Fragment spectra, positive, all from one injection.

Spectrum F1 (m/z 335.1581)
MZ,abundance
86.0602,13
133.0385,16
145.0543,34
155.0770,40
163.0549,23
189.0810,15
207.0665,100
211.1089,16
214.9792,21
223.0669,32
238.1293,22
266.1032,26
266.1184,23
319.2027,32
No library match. No confident formula. Fragments with one fitting formula: 86.0602 C4H8NO+. tR 9.9 min.

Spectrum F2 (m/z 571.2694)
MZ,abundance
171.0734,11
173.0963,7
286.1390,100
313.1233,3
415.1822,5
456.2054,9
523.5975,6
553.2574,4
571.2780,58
The ion at 286.1390 would be the monomer if this is a proton-bound dimer. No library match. No confident formula. tR 9.9 min.

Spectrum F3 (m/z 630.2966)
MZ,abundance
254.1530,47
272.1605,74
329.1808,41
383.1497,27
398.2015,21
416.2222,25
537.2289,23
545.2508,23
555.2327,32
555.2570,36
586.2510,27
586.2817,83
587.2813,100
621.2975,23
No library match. No confident formula. tR 10.0 min.

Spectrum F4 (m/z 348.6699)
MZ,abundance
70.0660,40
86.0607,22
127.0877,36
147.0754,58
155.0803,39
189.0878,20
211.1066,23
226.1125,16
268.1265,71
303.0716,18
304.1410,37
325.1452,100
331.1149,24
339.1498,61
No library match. No confident formula. Fragments with one fitting formula: 147.0754 C5H11N2O3+, 86.0607 C4H8NO+, 70.0660 C4H8N+. Often a marker: 70.0660 (proline immonium); isomers are possible. tR 9.9 min.

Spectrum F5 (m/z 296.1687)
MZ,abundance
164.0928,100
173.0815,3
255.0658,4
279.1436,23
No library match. Candidate ion formulas, none certain: C12H26NO7+, score 0.81. Top candidate: [M+NH4]+ of C12H22O7. If C12H26NO7+: fragment formulas: 279.1436 C12H23O7+, 164.0928 C6H14NO4+. Neutral losses: NH3 to 279.1436. tR 10.0 min.

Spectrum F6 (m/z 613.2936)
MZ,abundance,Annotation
226.1176,4,
244.1275,15,
301.1535,11,
352.1614,5,
370.1732,10,
410.2008,4,
467.2288,8,
485.2350,29,
520.2552,8,C23H34N7O7+
538.2604,14,C23H36N7O8+
542.2642,4,
595.2840,5,C25H39N8O9+
595.3062,3,
613.2944,100,C25H41N8O10+ (precursor)
C25H41N8O10+; most likely C25H40N8O10 as [M+H]+. No structure assigned. tR 9.7 min.

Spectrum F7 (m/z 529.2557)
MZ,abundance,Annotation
155.0837,15,
187.0726,16,
187.1077,100,C8H15N2O3+
244.1293,93,C10H18N3O4+
286.1413,9,C12H20N3O5+
297.1949,8,
315.1753,9,
343.1909,70,
367.1655,8,
373.1627,7,
383.1982,16,
394.1804,13,C15H28N3O9+
511.2410,26,
529.2496,45,
C22H37N6O9+; most likely C22H36N6O9 as [M+H]+. No structure assigned. This scan alone may not settle the call. tR 10.0 min.
Chance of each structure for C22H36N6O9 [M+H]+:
- CC(NC(=O)C1CCCN1C(=O)CNC(=O)C(NC(=O)C(CCC(=O)O)NC(=O)CN)C(C)C)C(=O)O (in silico) 11%
- none of these 89%

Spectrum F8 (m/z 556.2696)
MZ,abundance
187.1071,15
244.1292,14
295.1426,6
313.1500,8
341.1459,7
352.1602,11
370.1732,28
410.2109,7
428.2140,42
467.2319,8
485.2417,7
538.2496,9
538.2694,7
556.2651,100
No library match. No confident formula. Neutral losses: C6H10O4 to 410.2109. tR 9.7 min.

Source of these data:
MS platform: TripleTOF 5600
Study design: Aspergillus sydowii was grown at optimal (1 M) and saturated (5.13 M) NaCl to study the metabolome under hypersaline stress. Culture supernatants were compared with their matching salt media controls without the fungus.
Sample: method: TripleTOF 5600+ positive, Phenyl-Hexyl nanoLC; run type: pooled QC
Data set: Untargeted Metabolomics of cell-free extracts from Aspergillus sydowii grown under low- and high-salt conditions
